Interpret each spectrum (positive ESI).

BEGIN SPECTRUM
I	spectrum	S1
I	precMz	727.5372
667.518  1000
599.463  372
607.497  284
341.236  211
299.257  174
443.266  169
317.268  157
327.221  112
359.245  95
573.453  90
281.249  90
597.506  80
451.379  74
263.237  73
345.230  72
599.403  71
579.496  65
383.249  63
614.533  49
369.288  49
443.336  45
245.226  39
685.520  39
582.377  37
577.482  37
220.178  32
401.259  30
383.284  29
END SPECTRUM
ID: Precursor loses C2H4O2 to 667.518. Ranked ion formulas (unconfirmed): C40H76N2O7P+ 0.17. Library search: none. tR 3.2 min.

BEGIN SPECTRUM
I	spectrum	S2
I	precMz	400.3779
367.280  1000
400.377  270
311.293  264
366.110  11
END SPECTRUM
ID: The ion is C24H50NO3+. Some main peaks are unassigned, so the spectrum may be mixed. tR 3.3 min.

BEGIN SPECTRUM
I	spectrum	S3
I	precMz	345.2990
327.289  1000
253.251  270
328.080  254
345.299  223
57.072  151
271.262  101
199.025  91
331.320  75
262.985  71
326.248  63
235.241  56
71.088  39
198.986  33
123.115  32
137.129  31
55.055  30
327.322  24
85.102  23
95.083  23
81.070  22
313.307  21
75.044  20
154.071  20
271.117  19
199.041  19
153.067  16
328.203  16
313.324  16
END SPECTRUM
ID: A weak lead: MG 17:0, C20H40O4, [M+H]+. A better scan would help confirm this. tR 3.3 min.
Peaks:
- 235.241 = C17H31+
- 253.251 = C17H33O+ (loss of C3H8O3)
- 271.262 = C17H35O2+ (loss of C3H6O2)
- 327.289 = C20H39O3+ (loss of H2O)
- 345.299 = C20H41O4+ (precursor)

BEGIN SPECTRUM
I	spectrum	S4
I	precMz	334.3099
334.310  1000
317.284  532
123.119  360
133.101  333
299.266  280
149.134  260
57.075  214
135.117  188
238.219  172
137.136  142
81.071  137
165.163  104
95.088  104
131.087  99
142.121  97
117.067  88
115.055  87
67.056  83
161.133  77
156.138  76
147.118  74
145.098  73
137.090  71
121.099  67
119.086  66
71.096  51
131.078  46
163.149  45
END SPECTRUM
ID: The ion is C22H40NO+. tR 3.4 min.

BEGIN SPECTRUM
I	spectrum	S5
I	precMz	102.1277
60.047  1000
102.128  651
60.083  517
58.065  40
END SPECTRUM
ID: Tentative composition C6H16N+. Some main peaks are unassigned, so the spectrum may be mixed. tR 3.4 min.

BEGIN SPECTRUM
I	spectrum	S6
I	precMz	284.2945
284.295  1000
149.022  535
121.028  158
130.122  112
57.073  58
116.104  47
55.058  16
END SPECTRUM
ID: Likely formula C18H37NO ([M+H]+, ion C18H38NO+). tR 3.4 min.

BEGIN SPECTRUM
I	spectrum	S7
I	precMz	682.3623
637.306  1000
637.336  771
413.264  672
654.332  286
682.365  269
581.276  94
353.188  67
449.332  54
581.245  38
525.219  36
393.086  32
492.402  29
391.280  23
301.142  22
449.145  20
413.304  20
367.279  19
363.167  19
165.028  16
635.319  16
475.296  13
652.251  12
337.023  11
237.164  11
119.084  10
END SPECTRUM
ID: Precursor loses C2H4 to 654.332, C2H7N to 637.306. No confident formula. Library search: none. tR 3.5 min.

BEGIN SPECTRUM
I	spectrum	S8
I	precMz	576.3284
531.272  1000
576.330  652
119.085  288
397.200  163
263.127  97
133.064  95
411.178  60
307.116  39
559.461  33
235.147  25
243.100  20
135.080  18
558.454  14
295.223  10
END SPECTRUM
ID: Precursor loses C2H7N to 531.272. Fragments with one fitting formula: 119.085 C9H11+. Ranked ion formulas (unconfirmed): C28H51NO9P+ 0.40; C35H46NO6+ 0.15. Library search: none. tR 3.5 min.

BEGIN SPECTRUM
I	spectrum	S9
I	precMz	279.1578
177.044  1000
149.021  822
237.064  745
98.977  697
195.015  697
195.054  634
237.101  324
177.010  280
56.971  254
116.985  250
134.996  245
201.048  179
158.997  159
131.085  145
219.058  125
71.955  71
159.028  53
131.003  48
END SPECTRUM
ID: The ion is C16H23O4+. Some main peaks are unassigned, so the spectrum may be mixed. tR 3.5 min.

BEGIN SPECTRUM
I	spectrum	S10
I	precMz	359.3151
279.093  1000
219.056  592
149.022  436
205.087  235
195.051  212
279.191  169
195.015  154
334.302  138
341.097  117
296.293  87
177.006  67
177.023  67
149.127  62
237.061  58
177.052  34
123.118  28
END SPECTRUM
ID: Tentative composition C21H43O4+. A better scan would help confirm this. Some main peaks are unassigned, so the spectrum may be mixed. tR 3.5 min.

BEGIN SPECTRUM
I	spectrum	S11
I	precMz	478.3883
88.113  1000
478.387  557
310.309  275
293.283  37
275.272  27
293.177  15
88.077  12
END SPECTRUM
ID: Tentative composition C29H52NO4+. Class: Steroids and steroid derivatives. tR 3.6 min.
Peaks:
- 88.113 = C5H14N+
- 310.309 = C20H40NO+
- 478.387 = C29H52NO4+ (precursor)

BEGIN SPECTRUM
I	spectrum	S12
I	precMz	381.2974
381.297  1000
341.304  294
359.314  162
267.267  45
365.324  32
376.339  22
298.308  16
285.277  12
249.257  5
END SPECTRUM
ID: A weak lead: MG 18:0, C21H42O4, [M+Na]+. This ion alone may not settle the call. tR 3.7 min.
Peaks:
- 267.267 = C18H35O+
- 285.277 = C18H37O2+ (loss of C3H5NaO2)
- 341.304 = C21H41O3+ (loss of HNaO)
- 381.297 = C21H42NaO4+ (precursor)

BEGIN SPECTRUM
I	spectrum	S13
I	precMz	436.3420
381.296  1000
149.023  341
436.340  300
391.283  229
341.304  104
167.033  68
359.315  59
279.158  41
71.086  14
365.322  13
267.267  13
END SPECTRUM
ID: The ion is C26H46NO4+. A better scan would help confirm this. Some main peaks are unassigned, so the spectrum may be mixed. tR 3.7 min.

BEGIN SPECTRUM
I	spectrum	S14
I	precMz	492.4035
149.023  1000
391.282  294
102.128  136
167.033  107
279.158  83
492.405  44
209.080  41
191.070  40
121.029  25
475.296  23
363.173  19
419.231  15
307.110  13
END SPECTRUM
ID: Tentative composition C30H54NO4+. A better scan would help confirm this. tR 3.9 min.
Peaks:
- 102.128 = C6H16N+
- 149.023 = C8H5O3+
- 167.033 = C8H7O4+
- 191.070 = C11H11O3+
- 209.080 = C11H13O4+
- 279.158 = C16H23O4+
- 391.282 = C24H39O4+
- 492.405 = C30H54NO4+ (precursor)

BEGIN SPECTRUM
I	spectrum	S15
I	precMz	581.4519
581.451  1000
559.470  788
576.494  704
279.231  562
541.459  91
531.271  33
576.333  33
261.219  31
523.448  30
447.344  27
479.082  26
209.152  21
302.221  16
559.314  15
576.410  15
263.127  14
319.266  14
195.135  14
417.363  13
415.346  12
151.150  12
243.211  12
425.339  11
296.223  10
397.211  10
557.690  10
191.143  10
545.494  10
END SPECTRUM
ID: Tentative composition C36H62NaO4+. This ion alone may not settle the call. tR 4.0 min.

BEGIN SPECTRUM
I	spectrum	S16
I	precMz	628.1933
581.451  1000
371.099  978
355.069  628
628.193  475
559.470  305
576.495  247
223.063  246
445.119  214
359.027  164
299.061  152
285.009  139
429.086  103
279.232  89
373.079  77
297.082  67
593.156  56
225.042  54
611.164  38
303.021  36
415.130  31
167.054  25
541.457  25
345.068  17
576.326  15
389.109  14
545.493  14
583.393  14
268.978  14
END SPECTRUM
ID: Likely siloxane background ion. A better scan would help confirm this. tR 4.0 min.

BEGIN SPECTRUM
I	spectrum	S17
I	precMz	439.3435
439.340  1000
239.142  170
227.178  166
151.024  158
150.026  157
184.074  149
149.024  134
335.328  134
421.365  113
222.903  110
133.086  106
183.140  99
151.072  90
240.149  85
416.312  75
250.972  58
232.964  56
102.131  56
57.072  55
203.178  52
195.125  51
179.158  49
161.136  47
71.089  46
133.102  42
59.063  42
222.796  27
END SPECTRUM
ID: Fragments with one fitting formula: 133.102 C10H13+, 133.086 C6H13O3+. Often a marker: 133.086 (polyethylene glycol unit); isomers are possible. No confident formula. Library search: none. tR 4.0 min.

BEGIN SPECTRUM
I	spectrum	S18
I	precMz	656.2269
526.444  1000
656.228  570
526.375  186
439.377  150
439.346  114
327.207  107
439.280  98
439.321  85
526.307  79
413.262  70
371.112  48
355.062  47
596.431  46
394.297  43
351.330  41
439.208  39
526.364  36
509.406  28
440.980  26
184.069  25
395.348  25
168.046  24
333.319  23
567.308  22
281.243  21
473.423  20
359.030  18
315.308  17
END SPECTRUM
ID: Likely siloxane background ion. A better scan would help confirm this. tR 4.0 min.

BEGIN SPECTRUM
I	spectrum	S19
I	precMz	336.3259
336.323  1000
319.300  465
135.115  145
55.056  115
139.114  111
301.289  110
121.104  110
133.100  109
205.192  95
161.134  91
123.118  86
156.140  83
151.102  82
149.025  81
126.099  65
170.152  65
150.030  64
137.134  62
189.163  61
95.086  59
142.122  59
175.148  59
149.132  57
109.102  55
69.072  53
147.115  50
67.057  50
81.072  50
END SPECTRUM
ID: Tentative composition C22H42NO+. tR 4.1 min.

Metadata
Sample origin: Homo sapiens
Study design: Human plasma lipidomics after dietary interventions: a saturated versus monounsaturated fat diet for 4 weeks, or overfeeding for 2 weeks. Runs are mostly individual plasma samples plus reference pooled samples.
Material: plasma
Project: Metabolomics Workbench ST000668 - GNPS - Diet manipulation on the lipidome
